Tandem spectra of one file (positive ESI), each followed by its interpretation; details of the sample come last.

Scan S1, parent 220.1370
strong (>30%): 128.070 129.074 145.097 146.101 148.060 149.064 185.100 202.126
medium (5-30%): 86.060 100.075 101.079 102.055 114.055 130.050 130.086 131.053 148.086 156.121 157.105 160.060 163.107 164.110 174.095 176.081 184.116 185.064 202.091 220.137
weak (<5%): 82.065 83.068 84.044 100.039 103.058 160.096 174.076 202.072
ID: Ion formula C9H19N2O4+; adduct and structure open. The selected precursor is its M+1 isotope peak. Retention 2.5 min.

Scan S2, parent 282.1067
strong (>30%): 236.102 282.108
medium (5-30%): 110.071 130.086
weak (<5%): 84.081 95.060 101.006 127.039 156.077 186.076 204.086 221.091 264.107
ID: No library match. No formula scored well. Losses from the precursor: CH2O2 to 236.102. Low-mass fragments fit 130.086 C6H12NO2+, 110.071 C5H8N3+, 84.081 C5H10N+. Retention 2.4 min.

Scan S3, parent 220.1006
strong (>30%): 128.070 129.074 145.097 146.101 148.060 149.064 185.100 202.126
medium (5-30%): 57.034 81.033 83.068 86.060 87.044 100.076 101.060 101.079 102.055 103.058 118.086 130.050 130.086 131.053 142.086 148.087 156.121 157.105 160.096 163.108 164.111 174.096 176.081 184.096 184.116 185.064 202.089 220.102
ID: Ion formula C8H15N2O5+; adduct and structure open. The selected precursor is its M+1 isotope peak. Retention 2.6 min.

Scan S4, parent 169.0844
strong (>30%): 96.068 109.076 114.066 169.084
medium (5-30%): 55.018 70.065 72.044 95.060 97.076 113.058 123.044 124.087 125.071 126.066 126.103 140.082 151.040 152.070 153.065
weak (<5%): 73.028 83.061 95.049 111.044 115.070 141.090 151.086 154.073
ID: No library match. No formula scored well. Low-mass fragments fit 124.087 C6H10N3+, 114.066 C4H8N3O+, 109.076 C6H9N2+. Retention 2.4 min.

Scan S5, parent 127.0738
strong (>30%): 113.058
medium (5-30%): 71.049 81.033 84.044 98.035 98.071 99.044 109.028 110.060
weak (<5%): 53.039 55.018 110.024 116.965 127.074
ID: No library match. No formula scored well. Low-mass fragments fit 98.035 C3H4N3O+, 81.033 C5H5O+, 71.049 C4H7O+. Retention 2.6 min.

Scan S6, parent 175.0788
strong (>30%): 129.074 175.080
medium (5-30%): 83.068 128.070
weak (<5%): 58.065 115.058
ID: Ion formula C7H12NO4+; adduct and structure open. The selected precursor is its M+1 isotope peak. Retention 2.5 min.

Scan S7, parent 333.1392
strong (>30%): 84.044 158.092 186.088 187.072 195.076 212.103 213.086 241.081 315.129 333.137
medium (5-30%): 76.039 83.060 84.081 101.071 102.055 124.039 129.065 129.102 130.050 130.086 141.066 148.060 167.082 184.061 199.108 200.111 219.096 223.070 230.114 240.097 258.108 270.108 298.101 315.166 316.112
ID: Best ion formula, uncertain: C12H21N4O7+. Retention 2.5 min.
Candidates for C12H20N4O7 [M+H]+, with the chance of each: Gly-Gln-Glu, NCC(=O)NC(CCC(N)=O)C(=O)NC(CCC(=O)O)C(=O)O (0.16); Gln-Glu-Gly, NC(=O)CCC(N)C(=O)NC(CCC(=O)O)C(=O)NCC(=O)O (0.06); not listed (0.78)

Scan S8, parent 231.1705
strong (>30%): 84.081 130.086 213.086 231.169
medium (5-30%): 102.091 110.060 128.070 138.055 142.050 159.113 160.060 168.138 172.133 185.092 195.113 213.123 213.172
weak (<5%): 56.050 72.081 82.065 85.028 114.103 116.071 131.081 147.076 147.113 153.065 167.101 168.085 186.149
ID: Peaks explained: 130.086 C6H12NO2+, 128.070 C6H10NO2+, 110.060 C6H8NO+, 84.081 C5H10N+. C11H23N2O3+; most likely C11H22N2O3 as [M+H]+. No structure assigned. Class: Carboxylic acids and derivatives. Retention 2.6 min.

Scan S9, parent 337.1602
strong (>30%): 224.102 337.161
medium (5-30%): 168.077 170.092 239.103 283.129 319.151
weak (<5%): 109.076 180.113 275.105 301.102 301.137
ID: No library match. Ranked ion formulas (unconfirmed): C14H21N6O4+ (75% of fragment height). Losses from the precursor: 3 H2O to 283.129. Low-mass fragments fit 170.092 C7H12N3O2+, 168.077 C7H10N3O2+, 109.076 C6H9N2+. Retention 2.4 min.

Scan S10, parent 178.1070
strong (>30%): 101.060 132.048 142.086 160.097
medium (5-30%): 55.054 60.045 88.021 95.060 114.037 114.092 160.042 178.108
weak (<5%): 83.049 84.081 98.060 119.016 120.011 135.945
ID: C7H16NO4+; most likely C7H15NO4 as [M+H]+. No structure assigned. Retention 2.5 min.

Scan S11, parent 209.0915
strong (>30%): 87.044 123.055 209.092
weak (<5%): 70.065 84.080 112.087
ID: [M]+ of C10H13N2O3, probably 4-(3-carbamoylpyridin-1-ium-1-yl)butanoic acid, NC(=O)c1ccc[n+](CCCC(=O)O)c1. Retention 2.6 min.
Candidates for C10H13N2O3 [M]+, with the chance of each: 4-(3-carbamoylpyridin-1-ium-1-yl)butanoic acid, NC(=O)c1ccc[n+](CCCC(=O)O)c1 (0.72); not listed (0.28)

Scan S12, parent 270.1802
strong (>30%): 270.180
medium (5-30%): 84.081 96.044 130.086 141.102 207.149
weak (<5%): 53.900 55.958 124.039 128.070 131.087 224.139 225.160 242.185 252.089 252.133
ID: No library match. Ranked ion formulas (unconfirmed): C13H24N3O3+ (77% of fragment height). The first would be C13H23N3O3 as [M+H]+. Losses from the precursor: CO to 242.185, C2H6O to 224.139. Low-mass fragments fit 141.102 C7H13N2O+, 130.086 C6H12NO2+, 84.081 C5H10N+. Commonly read as 84.081 (lysine or pipecolate immonium), though other structures fit. Retention 2.4 min.

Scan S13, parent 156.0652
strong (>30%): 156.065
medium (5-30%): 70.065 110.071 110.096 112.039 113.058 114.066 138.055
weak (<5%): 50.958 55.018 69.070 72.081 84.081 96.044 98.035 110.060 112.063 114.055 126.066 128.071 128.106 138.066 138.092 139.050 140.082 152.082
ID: C7H10NO3+; most likely C7H9NO3 as [M+H]+. No structure assigned. Retention 2.6 min.

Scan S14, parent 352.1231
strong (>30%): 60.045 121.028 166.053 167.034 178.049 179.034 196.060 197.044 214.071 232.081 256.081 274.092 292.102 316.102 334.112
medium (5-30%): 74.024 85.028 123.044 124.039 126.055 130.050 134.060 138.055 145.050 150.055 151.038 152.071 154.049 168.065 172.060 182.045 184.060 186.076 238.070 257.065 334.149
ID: C13H22NO10+; most likely C13H21NO10 as [M+H]+. No structure assigned. Class: Organooxygen compounds. Retention 2.6 min.
Candidates for C13H21NO10 [M+H]+, with the chance of each: N-Acetyl-9-O-acetylneuraminic acid, CC(=O)NC1C(O)CC(O)(C(=O)O)OC1C(O)C(O)COC(C)=O (0.28); CC(=O)NC1C(OC(C)=O)CC(O)(C(=O)O)OC1C(O)C(O)CO (0.12); 7-O-Acetyl-N-acetylneuraminic acid, CC(=O)NC1C(O)CC(O)(C(=O)O)OC1C(OC(C)=O)C(O)CO (0.07); CC(=O)NC1C(O)CC(OC(C)=O)(C(=O)O)OC1C(O)C(O)CO (0.04); CC(=O)N(C(C)=O)C1C(O)CC(O)(C(=O)O)OC1C(O)C(O)CO (0.03); not listed (0.46)

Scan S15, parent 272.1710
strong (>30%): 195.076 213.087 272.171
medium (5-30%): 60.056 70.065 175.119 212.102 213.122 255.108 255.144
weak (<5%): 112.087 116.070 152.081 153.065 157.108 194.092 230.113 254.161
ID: Fragment formulas: 255.144 C11H19N4O3+, 213.122 C10H17N2O3+, 175.119 C6H15N4O2+, 70.065 C4H8N+. C11H22N5O3+; most likely C11H21N5O3 as [M+H]+. No structure assigned. Retention 2.6 min.

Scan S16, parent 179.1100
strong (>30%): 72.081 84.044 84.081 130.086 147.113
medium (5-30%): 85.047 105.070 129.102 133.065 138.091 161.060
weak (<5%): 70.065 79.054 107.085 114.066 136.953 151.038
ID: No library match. No formula scored well. Retention 2.6 min.

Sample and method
Source: Homo sapiens
Treatment: omnivore diet
Extract: wet
Method: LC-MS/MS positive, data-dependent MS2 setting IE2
Material: stool
Dataset: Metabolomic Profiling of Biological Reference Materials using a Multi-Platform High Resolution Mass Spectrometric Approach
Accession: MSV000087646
